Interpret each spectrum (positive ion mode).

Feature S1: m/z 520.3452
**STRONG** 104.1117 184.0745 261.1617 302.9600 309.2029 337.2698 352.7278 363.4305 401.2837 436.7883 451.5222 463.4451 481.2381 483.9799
Ion formula probably C26H51NO7P+. Much of the strong signal is not assigned to this ion. RT 363 s.

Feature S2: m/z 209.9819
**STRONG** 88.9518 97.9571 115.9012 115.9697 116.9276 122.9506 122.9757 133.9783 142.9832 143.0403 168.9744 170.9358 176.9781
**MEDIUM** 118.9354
Reads as inorganic or metal-containing ion. RT 315 s.

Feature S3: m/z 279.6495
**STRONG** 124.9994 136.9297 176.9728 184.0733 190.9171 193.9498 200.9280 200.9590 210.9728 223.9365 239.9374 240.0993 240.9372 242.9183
Reads as inorganic or metal-containing ion. RT 361 s.

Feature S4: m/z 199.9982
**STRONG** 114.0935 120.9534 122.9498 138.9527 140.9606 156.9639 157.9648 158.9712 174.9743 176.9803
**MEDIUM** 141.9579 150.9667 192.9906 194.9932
Reads as inorganic or metal-containing ion. RT 352 s.

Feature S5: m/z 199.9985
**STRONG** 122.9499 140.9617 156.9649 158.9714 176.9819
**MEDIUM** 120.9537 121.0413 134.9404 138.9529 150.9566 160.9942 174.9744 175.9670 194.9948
Reads as inorganic or metal-containing ion. RT 362 s.

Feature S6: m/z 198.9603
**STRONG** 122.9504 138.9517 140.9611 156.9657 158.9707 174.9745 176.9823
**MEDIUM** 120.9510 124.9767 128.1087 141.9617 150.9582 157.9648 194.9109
Reads as inorganic or metal-containing ion. RT 355 s.

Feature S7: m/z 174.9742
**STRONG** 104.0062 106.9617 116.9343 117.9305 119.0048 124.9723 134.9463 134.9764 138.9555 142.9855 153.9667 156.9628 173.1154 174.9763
Reads as inorganic or metal-containing ion. RT 318 s.

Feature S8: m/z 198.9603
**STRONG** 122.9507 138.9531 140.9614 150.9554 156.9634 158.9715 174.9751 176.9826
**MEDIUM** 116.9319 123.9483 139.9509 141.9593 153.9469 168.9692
Reads as inorganic or metal-containing ion. RT 371 s.

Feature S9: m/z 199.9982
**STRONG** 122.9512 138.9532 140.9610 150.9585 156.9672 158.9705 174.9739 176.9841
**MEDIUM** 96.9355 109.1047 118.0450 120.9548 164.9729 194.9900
Reads as inorganic or metal-containing ion. RT 365 s.

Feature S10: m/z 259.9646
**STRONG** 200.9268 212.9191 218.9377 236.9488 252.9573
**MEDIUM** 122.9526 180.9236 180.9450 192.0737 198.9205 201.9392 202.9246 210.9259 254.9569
Reads as inorganic or metal-containing ion. RT 325 s.

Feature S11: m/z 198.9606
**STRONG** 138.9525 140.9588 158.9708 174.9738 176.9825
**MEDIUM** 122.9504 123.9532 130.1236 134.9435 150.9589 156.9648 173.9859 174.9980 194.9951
Reads as inorganic or metal-containing ion. RT 364 s.

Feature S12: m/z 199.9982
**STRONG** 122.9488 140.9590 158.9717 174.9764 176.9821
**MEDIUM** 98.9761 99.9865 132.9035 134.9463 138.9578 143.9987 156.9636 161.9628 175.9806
Reads as inorganic or metal-containing ion. RT 374 s.

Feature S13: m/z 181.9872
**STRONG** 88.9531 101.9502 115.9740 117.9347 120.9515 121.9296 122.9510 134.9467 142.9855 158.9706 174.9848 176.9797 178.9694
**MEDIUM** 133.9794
Reads as inorganic or metal-containing ion. RT 323 s.

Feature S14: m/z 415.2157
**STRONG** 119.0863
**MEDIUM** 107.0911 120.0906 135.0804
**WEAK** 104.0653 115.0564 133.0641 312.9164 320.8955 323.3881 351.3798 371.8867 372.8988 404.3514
C24H31O6+; most likely C24H30O6 as [M+H]+. No structure assigned. RT 327 s.
Annotated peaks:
- 135.0804 = C9H11O+
- 119.0863 = C9H11+

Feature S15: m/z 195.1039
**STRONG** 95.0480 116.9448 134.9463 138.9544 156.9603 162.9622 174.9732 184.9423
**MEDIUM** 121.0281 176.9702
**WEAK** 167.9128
Ion formula probably C11H15O3+. This scan alone may not settle the call. Much of the strong signal is not assigned to this ion. RT 345 s.

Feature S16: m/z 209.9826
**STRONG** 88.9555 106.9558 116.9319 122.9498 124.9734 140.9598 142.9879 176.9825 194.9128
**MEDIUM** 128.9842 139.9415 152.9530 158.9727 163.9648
Reads as inorganic or metal-containing ion. RT 320 s.

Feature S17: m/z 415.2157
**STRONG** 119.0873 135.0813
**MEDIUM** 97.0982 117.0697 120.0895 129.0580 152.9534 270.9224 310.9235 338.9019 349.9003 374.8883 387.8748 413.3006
Unassigned. RT 334 s.

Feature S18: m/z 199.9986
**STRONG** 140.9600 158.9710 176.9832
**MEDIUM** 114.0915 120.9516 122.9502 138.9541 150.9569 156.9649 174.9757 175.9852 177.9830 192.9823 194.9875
Reads as inorganic or metal-containing ion. RT 379 s.

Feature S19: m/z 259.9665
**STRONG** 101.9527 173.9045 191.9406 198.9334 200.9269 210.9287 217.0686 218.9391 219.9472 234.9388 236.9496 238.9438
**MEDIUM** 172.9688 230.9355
Reads as inorganic or metal-containing ion. RT 355 s.

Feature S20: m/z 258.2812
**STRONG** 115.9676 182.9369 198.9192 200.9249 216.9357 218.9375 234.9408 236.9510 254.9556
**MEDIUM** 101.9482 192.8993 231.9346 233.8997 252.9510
Ion formula probably C16H36NO+. Much of the strong signal is not assigned to this ion. RT 372 s.

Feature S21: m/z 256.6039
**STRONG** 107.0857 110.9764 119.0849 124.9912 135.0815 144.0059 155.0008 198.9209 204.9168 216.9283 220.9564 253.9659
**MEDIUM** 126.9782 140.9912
Unassigned. RT 341 s.

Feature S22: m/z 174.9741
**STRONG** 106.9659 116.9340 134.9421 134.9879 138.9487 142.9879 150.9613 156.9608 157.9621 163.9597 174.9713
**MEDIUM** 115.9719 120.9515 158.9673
Reads as inorganic or metal-containing ion. RT 331 s.

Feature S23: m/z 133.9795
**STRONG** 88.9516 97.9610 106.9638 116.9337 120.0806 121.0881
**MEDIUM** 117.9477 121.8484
Reads as inorganic or metal-containing ion. RT 330 s.

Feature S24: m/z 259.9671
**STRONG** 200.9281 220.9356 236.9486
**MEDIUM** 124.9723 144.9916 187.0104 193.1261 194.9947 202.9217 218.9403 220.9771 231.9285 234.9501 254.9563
Reads as inorganic or metal-containing ion. RT 347 s.

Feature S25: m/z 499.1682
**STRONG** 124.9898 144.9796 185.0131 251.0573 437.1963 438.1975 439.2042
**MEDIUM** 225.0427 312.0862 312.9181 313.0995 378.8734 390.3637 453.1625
Ion formula probably C24H27N4O6S+. RT 343 s.

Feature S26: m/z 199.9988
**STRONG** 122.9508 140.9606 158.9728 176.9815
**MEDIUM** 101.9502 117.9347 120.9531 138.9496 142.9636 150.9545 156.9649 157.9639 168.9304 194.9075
Reads as inorganic or metal-containing ion. RT 347 s.

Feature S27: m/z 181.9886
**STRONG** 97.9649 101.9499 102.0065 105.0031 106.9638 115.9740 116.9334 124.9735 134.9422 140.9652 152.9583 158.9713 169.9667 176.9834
Reads as inorganic or metal-containing ion. RT 329 s.

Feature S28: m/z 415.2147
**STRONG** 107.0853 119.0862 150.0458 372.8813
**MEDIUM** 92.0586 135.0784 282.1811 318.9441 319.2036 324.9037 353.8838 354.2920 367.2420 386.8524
Ion formula probably C24H31O6+. Much of the strong signal is not assigned to this ion. RT 329 s.

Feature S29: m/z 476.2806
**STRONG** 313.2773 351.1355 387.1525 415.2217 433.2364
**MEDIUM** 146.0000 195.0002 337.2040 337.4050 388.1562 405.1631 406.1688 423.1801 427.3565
Composition C21H44NNaO7P+; not identified further. This scan alone may not settle the call. Much of the strong signal is not assigned to this ion. RT 372 s.

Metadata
Source: Homo sapiens
Instrument: maXis
Preparation in this study: Mucus samples analysed by UPLC-MS/MS on a maXis QTOF instrument.
Material: lung mucus (sputum)
Study: CF sinusitis samples
